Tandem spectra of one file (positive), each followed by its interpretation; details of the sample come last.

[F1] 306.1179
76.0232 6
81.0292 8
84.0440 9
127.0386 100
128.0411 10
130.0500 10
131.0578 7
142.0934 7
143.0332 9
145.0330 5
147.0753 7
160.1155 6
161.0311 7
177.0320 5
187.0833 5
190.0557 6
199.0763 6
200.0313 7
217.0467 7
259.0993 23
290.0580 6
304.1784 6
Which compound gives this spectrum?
Ion formula probably C12H20NO8+. Confidence 0.61. Retention time: 0.4 min.
Peaks: m/z 127.0386 C6H7O3+; m/z 143.0332 C6H7O4+

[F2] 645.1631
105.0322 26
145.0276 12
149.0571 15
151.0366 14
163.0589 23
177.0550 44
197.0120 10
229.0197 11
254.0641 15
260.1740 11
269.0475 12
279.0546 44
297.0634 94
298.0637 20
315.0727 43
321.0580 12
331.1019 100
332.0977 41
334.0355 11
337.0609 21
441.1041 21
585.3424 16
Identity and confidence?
Losses from the precursor: C12H20O10 to 321.0580. No confident formula. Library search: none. Retention time: 1.4 min.

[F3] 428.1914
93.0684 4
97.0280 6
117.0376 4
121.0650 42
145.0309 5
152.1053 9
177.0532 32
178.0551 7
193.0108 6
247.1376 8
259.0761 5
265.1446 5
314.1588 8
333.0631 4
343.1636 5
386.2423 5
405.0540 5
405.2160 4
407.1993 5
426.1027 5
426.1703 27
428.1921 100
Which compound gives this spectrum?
Fragments with one fitting formula: 121.0650 C8H9O+. No confident formula. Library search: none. Retention time: 1.5 min.

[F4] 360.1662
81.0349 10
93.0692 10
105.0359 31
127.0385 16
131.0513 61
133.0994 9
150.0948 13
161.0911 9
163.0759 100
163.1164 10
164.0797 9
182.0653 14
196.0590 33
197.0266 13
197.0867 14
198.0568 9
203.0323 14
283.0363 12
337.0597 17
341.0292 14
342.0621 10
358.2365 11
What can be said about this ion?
[M+NH4]+ of C16H22O8; a weak lead is COc1cc(C=CCOC2OC(CO)C(O)C(O)C2O)ccc1O or something close to it. Much of the strong signal is not assigned to this ion. Retention time: 1.5 min.

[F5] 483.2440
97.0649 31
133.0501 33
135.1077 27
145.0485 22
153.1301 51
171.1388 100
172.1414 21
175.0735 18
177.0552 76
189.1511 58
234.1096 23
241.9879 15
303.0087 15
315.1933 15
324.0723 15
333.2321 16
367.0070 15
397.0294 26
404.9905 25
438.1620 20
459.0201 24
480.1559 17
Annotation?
Fragments with one fitting formula: 171.1388 C10H19O2+, 97.0649 C6H9O+. No confident formula. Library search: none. Retention time: 1.7 min.

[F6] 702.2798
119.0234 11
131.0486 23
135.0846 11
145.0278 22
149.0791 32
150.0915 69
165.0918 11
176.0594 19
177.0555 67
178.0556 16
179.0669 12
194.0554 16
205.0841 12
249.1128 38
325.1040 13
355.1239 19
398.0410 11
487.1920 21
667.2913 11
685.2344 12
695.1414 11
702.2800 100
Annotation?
Fragments with one fitting formula: 165.0918 C10H13O2+, 150.0915 C9H12NO+. No confident formula. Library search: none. Retention time: 2.2 min.

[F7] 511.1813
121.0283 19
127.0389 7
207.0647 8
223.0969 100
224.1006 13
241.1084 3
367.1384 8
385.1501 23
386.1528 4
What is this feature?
Ion formula probably C24H31O12+. Confidence 0.51. Retention time: 2.3 min.
Peaks: m/z 121.0283 C7H5O2+; m/z 127.0389 C6H7O3+; m/z 207.0647 C11H11O4+; m/z 223.0969 C12H15O4+; m/z 367.1384 C18H23O8+; m/z 385.1501 C18H25O9+

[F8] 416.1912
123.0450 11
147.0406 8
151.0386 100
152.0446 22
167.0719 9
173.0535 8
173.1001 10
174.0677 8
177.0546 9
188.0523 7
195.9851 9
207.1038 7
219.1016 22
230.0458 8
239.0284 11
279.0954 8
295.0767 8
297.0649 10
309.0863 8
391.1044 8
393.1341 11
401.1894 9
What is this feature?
Ion formula probably C19H30NO9+. Confidence 0.66. Retention time: 3.2 min.
Peaks: m/z 123.0450 C7H7O2+; m/z 151.0386 C8H7O3+; m/z 177.0546 C10H9O3+; m/z 219.1016 C13H15O3+

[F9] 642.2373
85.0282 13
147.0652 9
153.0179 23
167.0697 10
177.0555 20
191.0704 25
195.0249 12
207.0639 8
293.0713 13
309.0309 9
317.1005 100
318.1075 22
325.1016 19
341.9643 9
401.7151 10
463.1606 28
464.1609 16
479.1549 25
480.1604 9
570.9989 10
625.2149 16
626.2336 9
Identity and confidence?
Ion C29H40NO15+, likely [M+NH4]+ of C29H36O15; structure open. Confidence 0.90. Retention time: 3.2 min.
Possible structures for C29H36O15 [M+NH4]+ (probability): Methyl hesperidin, COc1ccc(C2CC(=O)c3c(O)cc(OC4OC(COC5OC(C)C(O)C(O)C5O)C(O)C(O)C4O)cc3O2)cc1OC: 13%; COc1ccc(C2CC(=O)c3c(O)cc(OC4OC(COC5OC(C)C(O)C(O)C5O)C(OC)C(O)C4O)cc3O2)cc1O: 10%; Methyl hesperidine, AldrichCPR, COc1ccc(C2CC(=O)c3c(OC)cc(OC4OC(COC5OC(C)C(O)C(O)C5O)C(O)C(O)C4O)cc3O2)cc1O: 8%; not listed: 69%
Peaks: m/z 85.0282 C4H5O2+; m/z 147.0652 C6H11O4+; m/z 153.0179 C7H5O4+; m/z 167.0697 C9H11O3+; m/z 177.0555 C10H9O3+; m/z 191.0704 C11H11O3+; m/z 293.0713 C7H17O12+; m/z 309.0309 C6H13O14+; m/z 463.1606 C23H27O10+; m/z 464.1609 C15H30NO15+; m/z 479.1549 C23H27O11+; m/z 625.2149 C29H37O15+

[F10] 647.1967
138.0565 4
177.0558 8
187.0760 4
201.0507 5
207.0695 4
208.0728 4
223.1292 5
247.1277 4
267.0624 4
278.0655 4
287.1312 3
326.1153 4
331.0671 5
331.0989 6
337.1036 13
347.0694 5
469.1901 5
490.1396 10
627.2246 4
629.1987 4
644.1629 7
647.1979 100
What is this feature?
Ion C29H36NaO15+, likely [M+Na]+ of C29H36O15; structure open. Another ion of the same compound would help confirm this. Confidence 0.83. Retention time: 3.2 min.
Peaks: m/z 177.0558 C10H9O3+; m/z 187.0760 C12H11O2+; m/z 208.0728 C11H12O4+•; m/z 267.0624 C14H12NaO4+; m/z 326.1153 C19H18O5+•; m/z 331.0671 C13H15O10+; m/z 331.0989 C12H20NaO9+; m/z 337.1036 C18H18NaO5+; m/z 647.1979 precursor

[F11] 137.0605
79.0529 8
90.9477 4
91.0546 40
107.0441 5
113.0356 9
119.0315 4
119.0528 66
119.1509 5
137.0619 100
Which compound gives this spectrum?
Losses from the precursor: CH2O2 to 91.0546. Fragments with one fitting formula: 91.0546 C7H7+. No confident formula. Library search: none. Retention time: 3.6 min.

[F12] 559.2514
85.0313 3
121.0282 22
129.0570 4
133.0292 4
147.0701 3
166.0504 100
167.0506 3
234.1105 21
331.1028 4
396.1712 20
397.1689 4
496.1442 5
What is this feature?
Ion formula probably C25H39N2O12+. Another ion of the same compound would help confirm this. Confidence 0.63. Retention time: 3.8 min.
Peaks: m/z 121.0282 C7H5O2+; m/z 166.0504 C8H8NO3+; m/z 331.1028 C14H19O9+

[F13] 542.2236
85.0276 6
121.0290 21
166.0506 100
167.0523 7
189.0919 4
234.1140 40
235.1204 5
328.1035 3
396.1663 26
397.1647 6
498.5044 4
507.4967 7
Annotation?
Ion C25H36NO12+, likely [M+H]+ of C25H35NO12; structure open. Confidence 0.81. Retention time: 3.9 min.
Peaks: m/z 85.0276 C4H5O2+; m/z 121.0290 C7H5O2+; m/z 166.0506 C8H8NO3+; m/z 189.0919 C12H13O2+; m/z 396.1663 C19H26NO8+; m/z 397.1647 C23H25O6+

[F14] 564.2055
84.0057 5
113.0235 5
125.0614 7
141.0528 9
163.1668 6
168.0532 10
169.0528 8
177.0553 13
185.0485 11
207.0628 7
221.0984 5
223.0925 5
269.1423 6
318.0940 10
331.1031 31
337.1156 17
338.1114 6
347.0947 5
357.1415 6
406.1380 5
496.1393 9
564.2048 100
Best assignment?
Ion C25H35NNaO12+, likely [M+Na]+ of C25H35NO12; structure open. Another ion of the same compound would help confirm this. Confidence 0.77. Retention time: 3.9 min.
Peaks: m/z 84.0057 CH3NNaO2+; m/z 113.0235 C5H5O3+; m/z 141.0528 C5H10NaO3+; m/z 169.0528 C11H7NO+•; m/z 177.0553 C10H9O3+; m/z 207.0628 C9H12NaO4+; m/z 269.1423 C17H19NO2+•; m/z 318.0940 C14H17NNaO6+; m/z 331.1031 C14H19O9+; m/z 337.1156 C16H19NO7+•; m/z 338.1114 C18H19NaO5+•; m/z 347.0947 C12H20NaO10+; m/z 564.2048 precursor

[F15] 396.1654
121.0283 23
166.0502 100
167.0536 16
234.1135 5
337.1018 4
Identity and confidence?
Ion formula probably C20H22N5O4+. This scan alone may not settle the call. Confidence 0.73. Retention time: 4.0 min.
Peaks: m/z 121.0283 C7H5O2+; m/z 166.0502 C8H8NO3+; m/z 234.1135 C13H16NO3+

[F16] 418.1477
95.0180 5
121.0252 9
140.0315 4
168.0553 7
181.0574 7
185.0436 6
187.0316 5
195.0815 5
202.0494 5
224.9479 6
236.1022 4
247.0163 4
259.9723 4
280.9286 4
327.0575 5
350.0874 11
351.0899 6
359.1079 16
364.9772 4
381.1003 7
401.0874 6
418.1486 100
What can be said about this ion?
Fragments with one fitting formula: 168.0553 C10H6N3+. No confident formula. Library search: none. Retention time: 4.0 min.

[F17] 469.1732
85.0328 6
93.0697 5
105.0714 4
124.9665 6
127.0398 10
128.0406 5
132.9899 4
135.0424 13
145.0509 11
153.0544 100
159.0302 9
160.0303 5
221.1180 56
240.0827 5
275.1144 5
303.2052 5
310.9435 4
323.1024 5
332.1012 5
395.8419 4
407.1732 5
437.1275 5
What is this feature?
Fragments with one fitting formula: 145.0509 C7H5N4+, 127.0398 C6H7O3+, 93.0697 C7H9+. No confident formula. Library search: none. Retention time: 4.2 min.

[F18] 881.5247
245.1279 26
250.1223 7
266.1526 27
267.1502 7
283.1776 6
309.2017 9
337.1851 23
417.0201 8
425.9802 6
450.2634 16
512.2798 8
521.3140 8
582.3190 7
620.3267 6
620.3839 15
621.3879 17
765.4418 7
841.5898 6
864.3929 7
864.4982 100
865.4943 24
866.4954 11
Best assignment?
Losses from the precursor: NH3 to 864.4982. No confident formula. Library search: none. Retention time: 4.8 min.

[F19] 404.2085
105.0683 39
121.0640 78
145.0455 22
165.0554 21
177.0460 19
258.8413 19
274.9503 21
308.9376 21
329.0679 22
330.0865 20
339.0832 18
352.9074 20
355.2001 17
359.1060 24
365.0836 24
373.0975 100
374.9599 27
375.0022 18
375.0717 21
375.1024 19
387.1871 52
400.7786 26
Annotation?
Ion formula probably C22H30NO6+. This scan alone may not settle the call. Retention time: 5.4 min.

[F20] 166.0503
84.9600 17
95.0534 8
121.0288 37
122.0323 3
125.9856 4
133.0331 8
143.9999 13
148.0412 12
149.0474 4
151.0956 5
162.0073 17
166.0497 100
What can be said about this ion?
Ion formula probably C8H8NO3+. Retention time: 5.5 min.

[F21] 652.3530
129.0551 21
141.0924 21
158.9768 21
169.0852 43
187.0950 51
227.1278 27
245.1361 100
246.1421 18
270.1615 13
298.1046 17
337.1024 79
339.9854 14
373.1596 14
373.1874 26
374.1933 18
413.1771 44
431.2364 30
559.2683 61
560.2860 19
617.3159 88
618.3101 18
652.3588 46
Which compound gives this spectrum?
Losses from the precursor: H2O + NH3 to 617.3159. Fragments with one fitting formula: 129.0551 C6H9O3+. No confident formula. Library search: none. Retention time: 5.6 min.

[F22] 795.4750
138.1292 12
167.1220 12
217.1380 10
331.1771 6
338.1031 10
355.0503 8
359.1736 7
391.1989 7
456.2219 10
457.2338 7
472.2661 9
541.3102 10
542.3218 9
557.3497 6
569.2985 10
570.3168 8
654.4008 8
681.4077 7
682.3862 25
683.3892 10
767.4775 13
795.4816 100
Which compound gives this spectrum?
[M+H]+ of C41H62N8O8; a weak lead is CC(C)CC1N=C(O)C(CC(C)C)N=C(O)C(CC(C)C)N=C(O)CN=C(O)CN=C(O)C(Cc2ccccc2)N=C(O)C2CCCN2C(=O)C2CCCN2C1=O or something close to it. Likely class: Carboxylic acids and derivatives. Confidence 0.60. Retention time: 5.8 min.
Possible structures for C41H62N8O8 [M+H]+ (probability): CC(C)CC1N=C(O)C(CC(C)C)N=C(O)C(CC(C)C)N=C(O)CN=C(O)CN=C(O)C(Cc2ccccc2)N=C(O)C2CCCN2C(=O)C2CCCN2C1=O: 60%; not listed: 40%
Peaks: m/z 359.1736 C19H19N8+; m/z 456.2219 C18H30N7O7+; m/z 569.2985 C30H41N4O7+; m/z 570.3168 C31H44N3O7+; m/z 681.4077 C35H53N8O6+; m/z 682.3862 C39H50N6O5+•; m/z 795.4816 precursor

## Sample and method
Species: Citrus sinensis
MS platform: maXis 4G
Study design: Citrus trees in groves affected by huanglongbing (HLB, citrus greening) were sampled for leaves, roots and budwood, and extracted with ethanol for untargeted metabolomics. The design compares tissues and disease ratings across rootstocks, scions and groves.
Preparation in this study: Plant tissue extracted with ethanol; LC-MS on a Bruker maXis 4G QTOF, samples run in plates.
Material: Budwood
Health: Sick
Hlb disease rating: 4
Genotype: rootstock: Swingle
Strain: Valencia
Data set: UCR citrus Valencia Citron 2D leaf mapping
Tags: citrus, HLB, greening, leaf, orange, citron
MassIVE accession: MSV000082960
